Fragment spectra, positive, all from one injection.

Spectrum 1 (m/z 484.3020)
93.0717 ... 20; 97.1023 ... 18 C7H13+; 110.0720 ... 221 C5H8N3+; 111.0763 ... 22; 112.0857 ... 31
119.0861 ... 14 C9H11+; 120.0826 ... 50; 125.0981 ... 26; 126.0229 ... 27; 139.1117 ... 22 C9H15O+
147.1212 ... 20; 151.1117 ... 16; 156.0778 ... 327 C6H10N3O2+; 157.0804 ... 14; 171.1024 ... 17 C9H15O3+
177.0526 ... 21 C5H9N2O5+; 211.1317 ... 18; 233.1653 ... 56 C14H21N2O+; 261.1604 ... 31 C15H21N2O2+; 293.2072 ... 26 C13H29N2O5+
367.2256 ... 14 C19H31N2O5+; 393.2737 ... 14; 402.2735 ... 15; 403.2838 ... 15 C20H39N2O6+; 410.2853 ... 19
420.2878 ... 160 C23H38N3O4+; 421.2890 ... 45; 422.2984 ... 32; 436.2824 ... 20 C23H38N3O5+; 438.2980 ... 253 C23H40N3O5+
439.2973 ... 61; 440.3111 ... 38; 466.2923 ... 209 C24H40N3O6+; 467.2963 ... 74; 482.2891 ... 66
484.3029 ... 999 C24H42N3O7+ precursor
Which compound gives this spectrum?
Tentative composition C24H42N3O7+. This scan alone may not settle the call. Confidence 0.65. tR 3.8 min.

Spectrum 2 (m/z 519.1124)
86.0975 ... 22; 143.1176 ... 53; 145.0294 ... 83 C9H5O2+; 177.0550 ... 344 C10H9O3+; 178.0590 ... 35
187.1449 ... 114; 215.1396 ... 71; 271.0607 ... 999 C15H11O5+; 272.0638 ... 170; 272.1600 ... 68
273.0647 ... 28; 273.1647 ... 20
What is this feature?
Likely Malonylgenistin, O=C(O)CC(=O)OCC1OC(Oc2cc(O)c3c(=O)c(-c4ccc(O)cc4)coc3c2)C(O)C(O)C1O or a close isomer (C24H22O13, [M+H]+). Confidence 0.73. tR 3.7 min.
Candidates, with the chance of each: Malonylgenistin, O=C(O)CC(=O)OCC1OC(Oc2cc(O)c3c(=O)c(-c4ccc(O)cc4)coc3c2)C(O)C(O)C1O as [M+H]+, p=0.06; Pelargonidin 3-O-(6-O-malonyl-glucoside), O=C(O)CC(=O)OCC1OC(Oc2cc3c(O)cc(O)cc3[o+]c2-c2ccc(O)cc2)C(O)C(O)C1O as [M]+, p=0.04; not listed, p=0.90

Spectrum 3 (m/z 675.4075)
86.0961 ... 26; 126.0227 ... 578; 127.0215 ... 33; 127.0402 ... 26; 159.0917 ... 36
159.1182 ... 65 C12H15+; 161.1330 ... 50 C12H17+; 173.1309 ... 29; 175.1508 ... 37; 177.0558 ... 44 C10H9O3+
181.0499 ... 36; 185.0964 ... 28; 199.1824 ... 32; 208.0647 ... 44; 213.1648 ... 32
215.1404 ... 92 C10H19N2O3+; 227.1779 ... 47 C12H23N2O2+; 228.1807 ... 31; 229.1535 ... 36; 309.2601 ... 43 C23H33+
319.2430 ... 60 C24H31+; 331.0787 ... 27; 337.2527 ... 311; 355.2646 ... 206; 373.2738 ... 33
427.0605 ... 50; 450.2701 ... 62; 462.2678 ... 643; 463.2716 ... 126; 480.2767 ... 999 C29H38NO5+
481.2813 ... 232; 482.2765 ... 39; 497.1400 ... 35; 498.2854 ... 90; 673.2233 ... 35
673.3489 ... 29
What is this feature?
Tentative composition C34H55N6O8+. This scan alone may not settle the call. Confidence 0.63. tR 3.8 min.

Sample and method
Organism: Mus musculus
Acquired on: maXis
Study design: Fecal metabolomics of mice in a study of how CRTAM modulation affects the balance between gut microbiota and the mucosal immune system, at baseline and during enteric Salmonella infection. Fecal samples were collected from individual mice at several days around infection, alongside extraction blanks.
Extract: 50% methanol
Method: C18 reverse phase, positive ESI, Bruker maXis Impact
Material: feces
Health: healthy
Time: day 0
Sex: female
Treatment: Salmonella infection
Title: SEED - Mouse Fecal Samples
Tags: mouse, fecal, CMI, SEED
